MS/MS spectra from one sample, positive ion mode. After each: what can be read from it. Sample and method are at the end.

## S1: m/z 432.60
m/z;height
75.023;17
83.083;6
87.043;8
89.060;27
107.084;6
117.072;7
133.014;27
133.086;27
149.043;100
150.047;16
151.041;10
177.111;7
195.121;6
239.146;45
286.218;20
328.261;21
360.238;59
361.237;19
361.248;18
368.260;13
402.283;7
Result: Fragments with one fitting formula: 133.086 C6H13O3+, 89.060 C4H9O2+. Retention 14.7 min.

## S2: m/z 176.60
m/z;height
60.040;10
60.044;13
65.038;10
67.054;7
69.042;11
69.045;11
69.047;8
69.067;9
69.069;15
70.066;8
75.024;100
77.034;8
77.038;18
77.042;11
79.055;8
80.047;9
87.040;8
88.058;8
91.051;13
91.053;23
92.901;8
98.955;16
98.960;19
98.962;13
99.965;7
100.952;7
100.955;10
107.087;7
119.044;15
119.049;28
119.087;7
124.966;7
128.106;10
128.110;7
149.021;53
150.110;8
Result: No confident match or formula. Retention 14.7 min.

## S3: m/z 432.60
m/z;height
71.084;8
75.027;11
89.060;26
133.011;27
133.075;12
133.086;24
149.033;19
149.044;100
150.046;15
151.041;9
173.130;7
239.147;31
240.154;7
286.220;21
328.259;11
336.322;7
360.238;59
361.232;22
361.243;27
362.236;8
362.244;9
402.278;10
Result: Fragments with one fitting formula: 133.086 C6H13O3+, 89.060 C4H9O2+. Retention 14.7 min.

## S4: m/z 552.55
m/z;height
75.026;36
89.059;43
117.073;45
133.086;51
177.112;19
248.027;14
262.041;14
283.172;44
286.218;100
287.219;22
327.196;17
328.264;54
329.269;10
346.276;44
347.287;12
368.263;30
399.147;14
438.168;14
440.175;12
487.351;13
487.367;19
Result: Fragments with one fitting formula: 133.086 C6H13O3+. Retention 14.7 min.

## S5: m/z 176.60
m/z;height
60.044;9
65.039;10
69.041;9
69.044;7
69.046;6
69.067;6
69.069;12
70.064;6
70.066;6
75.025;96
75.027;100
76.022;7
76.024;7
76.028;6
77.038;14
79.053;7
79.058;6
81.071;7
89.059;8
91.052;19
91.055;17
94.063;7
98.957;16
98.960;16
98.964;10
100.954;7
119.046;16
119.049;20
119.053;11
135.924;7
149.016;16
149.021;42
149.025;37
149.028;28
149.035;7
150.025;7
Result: Unknown. Retention 14.7 min.

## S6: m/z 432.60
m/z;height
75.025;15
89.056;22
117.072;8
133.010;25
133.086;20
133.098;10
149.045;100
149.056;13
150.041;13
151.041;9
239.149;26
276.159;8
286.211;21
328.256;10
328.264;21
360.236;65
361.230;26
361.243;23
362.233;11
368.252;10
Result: Fragments with one fitting formula: 133.098 C5H13N2O2+, 133.086 C6H13O3+. Retention 14.7 min.

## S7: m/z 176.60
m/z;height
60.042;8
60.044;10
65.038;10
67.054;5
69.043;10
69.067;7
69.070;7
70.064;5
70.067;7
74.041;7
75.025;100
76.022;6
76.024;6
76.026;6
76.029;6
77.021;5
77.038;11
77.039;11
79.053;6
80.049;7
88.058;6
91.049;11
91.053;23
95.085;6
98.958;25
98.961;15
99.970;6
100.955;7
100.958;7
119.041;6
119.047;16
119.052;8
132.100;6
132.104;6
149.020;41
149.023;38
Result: No confident match or formula. Retention 14.7 min.

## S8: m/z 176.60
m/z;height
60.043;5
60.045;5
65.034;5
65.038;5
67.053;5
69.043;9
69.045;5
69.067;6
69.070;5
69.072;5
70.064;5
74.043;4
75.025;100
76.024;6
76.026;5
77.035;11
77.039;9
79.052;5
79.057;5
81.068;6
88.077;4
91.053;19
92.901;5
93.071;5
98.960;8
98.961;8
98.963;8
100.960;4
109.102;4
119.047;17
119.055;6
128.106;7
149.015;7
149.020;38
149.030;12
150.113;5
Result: No confident match or formula. Retention 14.7 min.

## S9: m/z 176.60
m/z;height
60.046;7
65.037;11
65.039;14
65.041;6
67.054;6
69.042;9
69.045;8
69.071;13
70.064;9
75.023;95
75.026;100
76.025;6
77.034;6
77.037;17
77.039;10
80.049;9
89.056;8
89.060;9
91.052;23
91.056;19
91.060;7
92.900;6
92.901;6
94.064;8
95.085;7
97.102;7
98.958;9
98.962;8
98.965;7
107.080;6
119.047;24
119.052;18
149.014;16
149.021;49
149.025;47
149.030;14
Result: Unassigned. Retention 14.7 min.

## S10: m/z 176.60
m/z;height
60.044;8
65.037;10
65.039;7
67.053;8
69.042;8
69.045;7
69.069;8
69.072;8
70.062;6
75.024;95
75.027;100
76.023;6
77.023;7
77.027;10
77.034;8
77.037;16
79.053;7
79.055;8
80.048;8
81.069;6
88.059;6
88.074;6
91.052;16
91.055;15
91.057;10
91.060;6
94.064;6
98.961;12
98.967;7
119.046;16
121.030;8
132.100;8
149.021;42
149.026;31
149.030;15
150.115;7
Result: Not annotated. Retention 14.8 min.

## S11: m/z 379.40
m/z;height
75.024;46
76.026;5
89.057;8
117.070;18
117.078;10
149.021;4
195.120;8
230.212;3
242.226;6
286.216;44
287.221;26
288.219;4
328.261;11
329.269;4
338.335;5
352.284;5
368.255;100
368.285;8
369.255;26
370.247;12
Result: Fragments with one fitting formula: 117.070 C9H9+. Retention 14.8 min.

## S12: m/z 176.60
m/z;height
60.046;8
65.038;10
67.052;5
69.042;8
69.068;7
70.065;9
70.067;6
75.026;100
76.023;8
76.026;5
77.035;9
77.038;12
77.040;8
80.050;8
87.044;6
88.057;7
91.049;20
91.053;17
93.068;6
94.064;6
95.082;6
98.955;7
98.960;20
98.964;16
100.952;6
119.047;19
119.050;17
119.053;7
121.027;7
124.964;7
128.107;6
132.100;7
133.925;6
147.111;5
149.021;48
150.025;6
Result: No annotation. Retention 14.8 min.

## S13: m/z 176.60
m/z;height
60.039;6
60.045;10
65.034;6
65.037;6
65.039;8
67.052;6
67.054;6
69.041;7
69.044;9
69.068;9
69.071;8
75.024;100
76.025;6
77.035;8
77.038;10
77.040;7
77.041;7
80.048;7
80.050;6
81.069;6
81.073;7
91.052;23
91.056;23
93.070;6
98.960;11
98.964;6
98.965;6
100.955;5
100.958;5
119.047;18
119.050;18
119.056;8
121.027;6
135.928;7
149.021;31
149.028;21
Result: Not annotated. Retention 14.8 min.

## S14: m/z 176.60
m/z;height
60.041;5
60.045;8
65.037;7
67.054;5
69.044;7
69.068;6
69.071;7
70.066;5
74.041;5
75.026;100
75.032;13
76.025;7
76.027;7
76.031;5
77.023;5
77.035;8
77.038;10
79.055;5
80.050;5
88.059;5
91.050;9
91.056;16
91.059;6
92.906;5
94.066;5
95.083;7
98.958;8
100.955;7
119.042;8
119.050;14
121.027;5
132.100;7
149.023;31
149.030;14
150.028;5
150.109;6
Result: Unassigned. Retention 14.8 min.

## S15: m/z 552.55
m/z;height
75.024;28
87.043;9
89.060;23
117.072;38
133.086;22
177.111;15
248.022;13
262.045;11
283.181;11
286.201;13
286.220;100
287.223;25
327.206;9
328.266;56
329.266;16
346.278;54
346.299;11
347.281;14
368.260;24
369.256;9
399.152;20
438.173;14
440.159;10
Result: Fragments with one fitting formula: 133.086 C6H13O3+, 89.060 C4H9O2+. Retention 14.8 min.

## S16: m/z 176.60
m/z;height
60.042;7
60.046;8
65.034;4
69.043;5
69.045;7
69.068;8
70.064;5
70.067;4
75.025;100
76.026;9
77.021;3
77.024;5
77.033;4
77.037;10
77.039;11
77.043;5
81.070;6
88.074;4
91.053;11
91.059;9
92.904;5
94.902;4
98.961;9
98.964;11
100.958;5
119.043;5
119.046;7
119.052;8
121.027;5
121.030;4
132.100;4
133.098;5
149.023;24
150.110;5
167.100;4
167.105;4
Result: Unknown. Retention 14.8 min.

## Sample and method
Species named by the depositors: Water
Run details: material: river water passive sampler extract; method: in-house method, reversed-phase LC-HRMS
